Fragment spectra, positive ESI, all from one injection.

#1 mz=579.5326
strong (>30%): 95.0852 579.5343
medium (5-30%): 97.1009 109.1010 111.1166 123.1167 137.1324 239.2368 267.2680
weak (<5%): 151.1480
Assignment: Ion formula probably C37H71O4+. RT 24.1 min.

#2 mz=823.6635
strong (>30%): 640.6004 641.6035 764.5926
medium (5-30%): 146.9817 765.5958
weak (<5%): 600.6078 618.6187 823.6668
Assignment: Losses from the precursor: C3H9N to 764.5926. Likely formula C46H93N2O6P ([M+Na]+, ion C46H93N2NaO6P+). Likely class: Sphingolipids. (p = 0.90). RT 23.7 min.

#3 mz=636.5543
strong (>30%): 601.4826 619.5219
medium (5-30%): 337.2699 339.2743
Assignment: Ion formula probably C39H74NO5+. RT 22.5 min.

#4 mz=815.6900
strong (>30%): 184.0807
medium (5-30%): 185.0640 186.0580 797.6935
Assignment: Ion formula probably C47H94N2O6P+. What was isolated is the M+2 isotope of that ion. RT 23.4 min.

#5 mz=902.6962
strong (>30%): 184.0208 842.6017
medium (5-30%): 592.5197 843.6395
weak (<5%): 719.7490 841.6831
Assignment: Ion formula probably C54H97NO7P+. This scan alone may not settle the call. Some main peaks are unassigned, so the spectrum may be mixed. RT 23.5 min.

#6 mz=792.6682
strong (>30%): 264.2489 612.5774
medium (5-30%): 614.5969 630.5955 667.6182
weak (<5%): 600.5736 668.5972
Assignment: The ion is C48H90NO7+. This scan alone may not settle the call. RT 23.4 min.

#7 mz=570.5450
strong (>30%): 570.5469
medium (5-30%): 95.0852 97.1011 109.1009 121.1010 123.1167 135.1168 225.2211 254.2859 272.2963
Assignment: Small ions: 135.1168 C10H15+, 123.1167 C9H15+, 121.1010 C9H13+, 109.1009 C8H13+, 97.1011 C7H13+, 95.0852 C7H11+. RT 22.6 min.

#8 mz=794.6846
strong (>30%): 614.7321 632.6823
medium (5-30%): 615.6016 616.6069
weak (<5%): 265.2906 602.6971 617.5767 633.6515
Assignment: Ion formula probably C48H92NO7+. This scan alone may not settle the call. Some main peaks are unassigned, so the spectrum may be mixed. RT 24.3 min.

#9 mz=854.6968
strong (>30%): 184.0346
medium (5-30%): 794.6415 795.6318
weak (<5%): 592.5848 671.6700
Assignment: Ion formula probably C50H97NO7P+. This scan alone may not settle the call. Some main peaks are unassigned, so the spectrum may be mixed. RT 24.1 min.

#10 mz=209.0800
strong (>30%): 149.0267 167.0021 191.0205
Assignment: Ion formula probably C11H13O4+. This scan alone may not settle the call. Some main peaks are unassigned, so the spectrum may be mixed. RT 24.1 min.

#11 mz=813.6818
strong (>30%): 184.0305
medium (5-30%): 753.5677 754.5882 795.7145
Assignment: A weak lead: SM 42:2;O2, C47H93N2O6P, [M+H]+. This scan alone may not settle the call. (p = 0.70). RT 23.0 min.

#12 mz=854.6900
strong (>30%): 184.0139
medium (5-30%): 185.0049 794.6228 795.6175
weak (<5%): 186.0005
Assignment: Losses from the precursor: C3H9N to 795.6175. Ion formula probably C50H95NO7P+. What was isolated is the M+2 isotope of that ion. RT 23.9 min.

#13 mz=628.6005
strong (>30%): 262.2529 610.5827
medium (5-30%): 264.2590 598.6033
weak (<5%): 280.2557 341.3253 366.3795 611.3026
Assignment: Ion formula probably C42H78NO2+. RT 23.6 min.

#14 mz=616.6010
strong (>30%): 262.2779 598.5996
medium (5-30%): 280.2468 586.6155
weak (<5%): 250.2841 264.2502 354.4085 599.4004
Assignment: The ion is C41H78NO2+. This scan alone may not settle the call. RT 24.1 min.

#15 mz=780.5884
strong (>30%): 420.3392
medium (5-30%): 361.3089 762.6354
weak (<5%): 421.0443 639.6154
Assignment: Ion formula probably C45H83NO7P+. (p = 0.82). RT 23.0 min.

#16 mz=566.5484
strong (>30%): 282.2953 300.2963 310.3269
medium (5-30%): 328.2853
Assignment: Ion formula probably C36H72NO3+. This scan alone may not settle the call. Some main peaks are unassigned, so the spectrum may be mixed. RT 23.4 min.

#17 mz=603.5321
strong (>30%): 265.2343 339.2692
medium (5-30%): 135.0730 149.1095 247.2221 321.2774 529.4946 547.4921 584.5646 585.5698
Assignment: Ion formula probably C39H71O4+. This scan alone may not settle the call. RT 23.3 min.

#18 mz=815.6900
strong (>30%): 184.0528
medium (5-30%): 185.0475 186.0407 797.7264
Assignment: A weak lead: SM 42:2;O2, C47H93N2O6P, [M+H]+. What was isolated is the M+2 isotope of that ion. (p = 0.58). RT 23.0 min.

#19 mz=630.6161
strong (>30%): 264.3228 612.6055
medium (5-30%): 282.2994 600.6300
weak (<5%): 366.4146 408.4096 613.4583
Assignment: Losses from the precursor: H2O to 612.6055. Probably Cer 42:2;O2, C42H81NO3, as [M+H-H2O]+. This scan alone may not settle the call. (p = 0.80). RT 24.3 min.

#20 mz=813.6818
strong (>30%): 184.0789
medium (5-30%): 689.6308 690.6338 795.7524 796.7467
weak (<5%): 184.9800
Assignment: Ion formula probably C47H94N2O6P+. This scan alone may not settle the call. Some main peaks are unassigned, so the spectrum may be mixed. RT 22.9 min.

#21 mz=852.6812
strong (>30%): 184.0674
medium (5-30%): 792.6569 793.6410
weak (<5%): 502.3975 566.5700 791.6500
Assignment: Ion formula probably C50H95NO7P+. Some main peaks are unassigned, so the spectrum may be mixed. RT 23.8 min.

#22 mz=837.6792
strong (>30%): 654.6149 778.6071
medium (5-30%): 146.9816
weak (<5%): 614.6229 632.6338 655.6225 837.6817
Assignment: Losses from the precursor: C3H9N to 778.6071. Probably SM 42:1;O2, C47H95N2O6P, as [M+Na]+. (p = 0.83). RT 24.0 min.

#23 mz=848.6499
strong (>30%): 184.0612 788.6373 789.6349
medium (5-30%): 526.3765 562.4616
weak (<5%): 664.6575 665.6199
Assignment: Ion formula probably C50H91NO7P+. This scan alone may not settle the call. RT 22.7 min.

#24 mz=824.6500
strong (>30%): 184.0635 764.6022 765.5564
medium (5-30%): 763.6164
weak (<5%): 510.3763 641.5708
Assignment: Ion formula probably C48H91NO7P+. This scan alone may not settle the call. (p = 0.79). RT 22.5 min.

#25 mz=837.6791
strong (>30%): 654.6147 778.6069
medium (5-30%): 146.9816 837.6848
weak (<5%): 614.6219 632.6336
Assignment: Losses from the precursor: C3H9N to 778.6069. Probably SM 42:1;O2, C47H95N2O6P, as [M+Na]+. (p = 0.83). RT 24.3 min.

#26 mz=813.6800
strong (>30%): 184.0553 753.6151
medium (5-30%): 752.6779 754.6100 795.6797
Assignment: Losses from the precursor: C3H9N to 754.6100. Ion formula probably C47H94N2O6P+. This scan alone may not settle the call. RT 23.6 min.

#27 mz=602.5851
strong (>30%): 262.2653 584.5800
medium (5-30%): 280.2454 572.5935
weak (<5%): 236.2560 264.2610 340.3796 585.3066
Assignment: The ion is C40H76NO2+. This scan alone may not settle the call. RT 23.6 min.

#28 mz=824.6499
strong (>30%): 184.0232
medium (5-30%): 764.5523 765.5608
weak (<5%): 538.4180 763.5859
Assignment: Ion formula probably C48H91NO7P+. This scan alone may not settle the call. RT 22.9 min.

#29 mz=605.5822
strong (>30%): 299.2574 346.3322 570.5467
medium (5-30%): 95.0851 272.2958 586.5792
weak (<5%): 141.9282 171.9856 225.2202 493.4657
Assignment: Likely inorganic or metal-containing ion. This scan alone may not settle the call. (p = 0.78). RT 22.6 min.

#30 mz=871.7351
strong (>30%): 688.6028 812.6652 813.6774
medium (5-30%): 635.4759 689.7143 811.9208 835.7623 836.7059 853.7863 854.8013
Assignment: Losses from the precursor: HCl to 835.7623, C3H9N to 812.6652. RT 23.4 min.

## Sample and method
Organism or sample type: Homo sapiens
Instrument: LTQ Velos ETD
Material: blood plasma
Method: LC-MS/MS lipidomics, positive mode
Clinical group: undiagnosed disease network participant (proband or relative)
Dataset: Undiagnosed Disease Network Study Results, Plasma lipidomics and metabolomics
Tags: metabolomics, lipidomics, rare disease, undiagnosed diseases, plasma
